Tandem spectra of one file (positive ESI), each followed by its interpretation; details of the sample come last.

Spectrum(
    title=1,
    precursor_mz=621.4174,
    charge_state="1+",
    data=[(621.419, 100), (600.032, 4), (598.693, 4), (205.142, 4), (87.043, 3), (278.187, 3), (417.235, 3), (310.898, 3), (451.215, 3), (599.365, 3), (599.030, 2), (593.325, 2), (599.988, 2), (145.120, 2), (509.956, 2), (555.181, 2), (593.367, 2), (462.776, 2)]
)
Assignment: Ion formula probably C30H62NaO11+. This ion alone may not settle the call. It comes off at 19.8 min.

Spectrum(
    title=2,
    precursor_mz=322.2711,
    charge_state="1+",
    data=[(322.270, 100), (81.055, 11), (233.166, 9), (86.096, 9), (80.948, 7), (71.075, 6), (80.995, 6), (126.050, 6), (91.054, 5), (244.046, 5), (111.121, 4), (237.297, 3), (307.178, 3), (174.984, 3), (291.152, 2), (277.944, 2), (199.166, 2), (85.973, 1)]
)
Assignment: Ion formula C18H37NNaO2+; adduct and structure open. This ion alone may not settle the call. It comes off at 19.1 min.

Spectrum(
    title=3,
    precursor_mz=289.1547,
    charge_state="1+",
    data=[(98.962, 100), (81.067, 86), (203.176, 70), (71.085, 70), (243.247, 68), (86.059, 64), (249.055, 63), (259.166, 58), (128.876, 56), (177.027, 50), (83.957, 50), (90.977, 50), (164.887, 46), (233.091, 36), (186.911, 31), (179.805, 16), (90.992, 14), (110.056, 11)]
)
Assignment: Ion formula probably C12H27NaO4P+. This scan alone may not settle the call. Much of the strong signal is not assigned to this ion. It comes off at 19.2 min.

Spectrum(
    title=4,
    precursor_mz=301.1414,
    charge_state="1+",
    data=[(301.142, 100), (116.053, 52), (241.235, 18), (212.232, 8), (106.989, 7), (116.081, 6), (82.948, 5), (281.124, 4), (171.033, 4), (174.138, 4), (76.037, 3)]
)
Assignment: Ion formula probably C16H22NaO4+. This scan alone may not settle the call. It comes off at 19.8 min.

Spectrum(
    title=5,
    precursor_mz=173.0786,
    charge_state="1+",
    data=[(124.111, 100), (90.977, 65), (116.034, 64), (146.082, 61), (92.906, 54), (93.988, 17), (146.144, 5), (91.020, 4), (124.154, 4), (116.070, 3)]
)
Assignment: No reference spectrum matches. No confident formula. Low-mass fragments fit 116.034 C4H6NO3+. It comes off at 19.1 min.

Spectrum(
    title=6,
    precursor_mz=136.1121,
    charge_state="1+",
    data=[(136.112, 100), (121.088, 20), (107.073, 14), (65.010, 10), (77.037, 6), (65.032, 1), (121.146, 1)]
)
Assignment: Ion formula C9H14N+; adduct and structure open. This scan alone may not settle the call. Estimated probability 0.97. It comes off at 19.6 min.
Peak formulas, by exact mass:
m/z 107.073 C7H9N+•
m/z 121.088 C8H11N+•
m/z 136.112 precursor

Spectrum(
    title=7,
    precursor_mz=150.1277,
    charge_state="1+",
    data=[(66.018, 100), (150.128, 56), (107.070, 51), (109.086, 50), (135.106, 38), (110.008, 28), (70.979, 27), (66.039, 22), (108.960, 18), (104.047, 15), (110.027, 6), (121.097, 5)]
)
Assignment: Ion formula probably C10H16N+. Much of the strong signal is not assigned to this ion. It comes off at 19.2 min.

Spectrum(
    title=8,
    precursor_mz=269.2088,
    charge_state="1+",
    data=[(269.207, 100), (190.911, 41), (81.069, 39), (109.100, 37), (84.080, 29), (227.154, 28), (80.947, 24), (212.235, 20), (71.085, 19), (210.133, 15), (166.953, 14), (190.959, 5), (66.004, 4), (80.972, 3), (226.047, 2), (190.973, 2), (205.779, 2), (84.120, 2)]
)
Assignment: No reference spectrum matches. No confident formula. Low-mass fragments fit 109.100 C8H13+, 81.069 C6H9+, 71.085 C5H11+. It comes off at 19.7 min.

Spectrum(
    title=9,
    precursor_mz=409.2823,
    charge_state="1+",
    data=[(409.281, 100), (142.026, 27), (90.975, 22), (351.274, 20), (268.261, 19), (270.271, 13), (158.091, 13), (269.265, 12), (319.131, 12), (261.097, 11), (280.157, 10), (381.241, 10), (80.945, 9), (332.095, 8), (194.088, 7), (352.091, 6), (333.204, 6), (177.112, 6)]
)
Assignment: Ion formula probably C21H42KN2O3+. This ion alone may not settle the call. It comes off at 19.0 min.

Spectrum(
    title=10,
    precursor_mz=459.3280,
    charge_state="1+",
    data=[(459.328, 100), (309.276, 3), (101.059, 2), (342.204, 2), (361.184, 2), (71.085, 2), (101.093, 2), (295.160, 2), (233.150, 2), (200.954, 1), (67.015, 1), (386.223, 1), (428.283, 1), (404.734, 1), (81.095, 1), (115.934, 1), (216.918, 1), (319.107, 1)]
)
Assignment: Ion formula probably C23H48NaO7+. This ion alone may not settle the call. It comes off at 20.0 min.

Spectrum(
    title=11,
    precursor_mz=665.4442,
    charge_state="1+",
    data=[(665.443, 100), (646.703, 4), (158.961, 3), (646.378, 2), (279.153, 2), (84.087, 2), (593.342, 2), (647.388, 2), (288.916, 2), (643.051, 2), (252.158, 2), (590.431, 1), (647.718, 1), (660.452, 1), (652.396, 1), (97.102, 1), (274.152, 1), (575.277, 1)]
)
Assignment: Ion formula probably C32H66NaO12+. This ion alone may not settle the call. It comes off at 19.9 min.

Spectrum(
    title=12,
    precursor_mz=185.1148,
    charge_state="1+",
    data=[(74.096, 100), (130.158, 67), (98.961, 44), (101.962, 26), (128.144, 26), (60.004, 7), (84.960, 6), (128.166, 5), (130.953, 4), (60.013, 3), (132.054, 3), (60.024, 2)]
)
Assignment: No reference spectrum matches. No confident formula. Low-mass fragments fit 74.096 C4H12N+. It comes off at 18.8 min.

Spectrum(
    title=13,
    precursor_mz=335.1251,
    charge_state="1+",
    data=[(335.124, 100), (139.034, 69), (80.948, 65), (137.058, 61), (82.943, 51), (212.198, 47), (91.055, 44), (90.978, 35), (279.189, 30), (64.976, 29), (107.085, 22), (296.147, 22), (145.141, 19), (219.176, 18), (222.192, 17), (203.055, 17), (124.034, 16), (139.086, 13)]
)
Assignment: Ion formula probably C19H20NaO4+. This scan alone may not settle the call. Much of the strong signal is not assigned to this ion. It comes off at 19.3 min.

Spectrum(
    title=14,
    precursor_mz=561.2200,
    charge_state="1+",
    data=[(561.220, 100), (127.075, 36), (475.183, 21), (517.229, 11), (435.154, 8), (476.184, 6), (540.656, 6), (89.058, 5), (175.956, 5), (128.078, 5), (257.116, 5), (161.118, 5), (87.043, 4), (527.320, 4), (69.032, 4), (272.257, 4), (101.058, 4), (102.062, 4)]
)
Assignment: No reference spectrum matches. No confident formula. Mass differences fit CO2 to 517.229. Low-mass fragments fit 161.118 C8H17O3+, 87.043 C4H7O2+. It comes off at 19.2 min.

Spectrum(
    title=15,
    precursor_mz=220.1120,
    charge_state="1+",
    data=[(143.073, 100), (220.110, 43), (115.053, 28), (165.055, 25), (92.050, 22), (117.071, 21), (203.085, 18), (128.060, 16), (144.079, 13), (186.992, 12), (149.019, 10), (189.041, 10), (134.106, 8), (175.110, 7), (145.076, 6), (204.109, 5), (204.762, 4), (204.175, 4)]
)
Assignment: [M+H]+ of C16H13N; a weak lead is N-Phenyl-2-naphthylamine, c1ccc(Nc2ccc3ccccc3c2)cc1 or something close to it. Class: Naphthalenes. Estimated probability 0.63. It comes off at 18.9 min.
Structure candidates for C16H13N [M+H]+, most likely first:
N-Phenyl-2-naphthylamine, c1ccc(Nc2ccc3ccccc3c2)cc1, p=0.43
N-Phenyl-1-naphthylamine, c1ccc(Nc2cccc3ccccc23)cc1, p=0.42
not listed, p=0.15
Peak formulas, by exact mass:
m/z 92.050 C6H6N+ (C10H8 lost)
m/z 115.053 C9H7+ (C7H7N lost)
m/z 143.073 C10H9N+•
m/z 203.085 C16H11+ (NH3 lost)
m/z 220.110 precursor

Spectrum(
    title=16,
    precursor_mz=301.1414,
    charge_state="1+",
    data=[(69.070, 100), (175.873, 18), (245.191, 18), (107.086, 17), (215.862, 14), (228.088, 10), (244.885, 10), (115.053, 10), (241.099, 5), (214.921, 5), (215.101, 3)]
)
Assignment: [M+Na]+ of C16H22O4; a weak lead is Dibutyl phthalate, CCCCOC(=O)c1ccccc1C(=O)OCCCC or something close to it. Class: Benzene and substituted derivatives. This ion alone may not settle the call. Estimated probability 0.61. It comes off at 19.3 min.
Peak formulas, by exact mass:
m/z 69.070 C5H9+
m/z 107.086 C8H11+ (C8H11NaO4 lost)

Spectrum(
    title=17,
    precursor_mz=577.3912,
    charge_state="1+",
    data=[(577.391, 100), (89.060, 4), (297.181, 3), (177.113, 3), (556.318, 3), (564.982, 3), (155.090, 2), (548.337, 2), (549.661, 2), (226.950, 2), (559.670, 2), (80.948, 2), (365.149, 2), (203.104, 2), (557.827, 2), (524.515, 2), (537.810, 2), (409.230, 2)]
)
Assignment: Ion formula C28H58NaO10+; adduct and structure open. This ion alone may not settle the call. It comes off at 19.9 min.

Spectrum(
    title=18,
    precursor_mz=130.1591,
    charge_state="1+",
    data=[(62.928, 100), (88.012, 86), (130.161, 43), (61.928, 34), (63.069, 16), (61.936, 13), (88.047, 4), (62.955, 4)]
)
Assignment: Ion formula probably C8H20N+. Much of the strong signal is not assigned to this ion. It comes off at 19.1 min.

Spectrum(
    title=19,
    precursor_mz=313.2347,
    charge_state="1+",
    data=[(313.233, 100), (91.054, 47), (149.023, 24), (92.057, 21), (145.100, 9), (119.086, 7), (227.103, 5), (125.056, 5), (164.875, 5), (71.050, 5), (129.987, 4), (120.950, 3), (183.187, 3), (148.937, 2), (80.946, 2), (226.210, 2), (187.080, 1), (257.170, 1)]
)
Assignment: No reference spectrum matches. No confident formula. Low-mass fragments fit 91.054 C7H7+, 71.050 C4H7O+. It comes off at 19.4 min.

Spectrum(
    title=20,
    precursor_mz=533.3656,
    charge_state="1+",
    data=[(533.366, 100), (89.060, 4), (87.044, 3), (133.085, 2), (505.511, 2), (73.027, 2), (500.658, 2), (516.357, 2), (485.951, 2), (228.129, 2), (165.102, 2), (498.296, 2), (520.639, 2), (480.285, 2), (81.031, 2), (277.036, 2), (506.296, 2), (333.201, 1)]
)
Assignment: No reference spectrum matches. No confident formula. Low-mass fragments fit 89.060 C4H9O2+, 87.044 C4H7O2+. It comes off at 20.0 min.

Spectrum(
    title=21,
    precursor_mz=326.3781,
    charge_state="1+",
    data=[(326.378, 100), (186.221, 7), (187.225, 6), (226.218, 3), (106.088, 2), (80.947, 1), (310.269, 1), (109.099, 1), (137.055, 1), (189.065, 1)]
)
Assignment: Ion formula C22H48N+; adduct and structure open. This scan alone may not settle the call. It comes off at 19.1 min.

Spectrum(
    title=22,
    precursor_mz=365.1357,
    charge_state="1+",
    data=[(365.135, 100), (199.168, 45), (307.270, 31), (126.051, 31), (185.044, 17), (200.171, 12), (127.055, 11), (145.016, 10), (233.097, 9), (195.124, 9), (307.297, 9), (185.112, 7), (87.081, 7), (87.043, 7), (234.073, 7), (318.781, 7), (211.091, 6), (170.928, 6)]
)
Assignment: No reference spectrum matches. No confident formula. Low-mass fragments fit 87.081 C5H11O+, 87.043 C4H7O2+. It comes off at 19.2 min.

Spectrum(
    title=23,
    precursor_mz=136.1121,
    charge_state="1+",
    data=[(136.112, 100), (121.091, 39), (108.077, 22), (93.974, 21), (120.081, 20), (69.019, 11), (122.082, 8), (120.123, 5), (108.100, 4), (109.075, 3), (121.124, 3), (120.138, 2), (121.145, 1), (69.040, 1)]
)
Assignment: Ion formula probably C9H14N+. It comes off at 19.1 min.

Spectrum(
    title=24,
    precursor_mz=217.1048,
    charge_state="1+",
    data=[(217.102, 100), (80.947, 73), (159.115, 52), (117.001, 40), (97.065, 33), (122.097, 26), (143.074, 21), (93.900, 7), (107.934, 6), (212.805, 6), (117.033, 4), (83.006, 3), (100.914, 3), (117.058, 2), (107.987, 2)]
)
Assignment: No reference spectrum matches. No confident formula. Low-mass fragments fit 122.097 C8H12N+. It comes off at 19.7 min.

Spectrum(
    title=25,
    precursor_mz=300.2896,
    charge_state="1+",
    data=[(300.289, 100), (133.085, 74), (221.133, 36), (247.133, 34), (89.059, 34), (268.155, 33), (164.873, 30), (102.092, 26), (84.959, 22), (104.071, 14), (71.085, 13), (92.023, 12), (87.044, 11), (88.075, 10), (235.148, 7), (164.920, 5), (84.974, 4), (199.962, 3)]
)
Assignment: Ion C18H38NO2+, likely [M+H]+ of C18H37NO2; structure open. Much of the strong signal is not assigned to this ion. It comes off at 19.2 min.

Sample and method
Organism or sample type: Homo sapiens
Acquired on: 6540 Q-TOF LC/MS
Preparation in this study: Intracellular metabolites extracted with cold acetonitrile/water and methanol:ACN:water; HSS T3 C18 reversed-phase UPLC, Agilent 6540 Q-TOF, positive mode, data-dependent MS/MS.
Time: 16 h
Treatment: IL-12/IL-18 plus anti-CD3/CD28
Material: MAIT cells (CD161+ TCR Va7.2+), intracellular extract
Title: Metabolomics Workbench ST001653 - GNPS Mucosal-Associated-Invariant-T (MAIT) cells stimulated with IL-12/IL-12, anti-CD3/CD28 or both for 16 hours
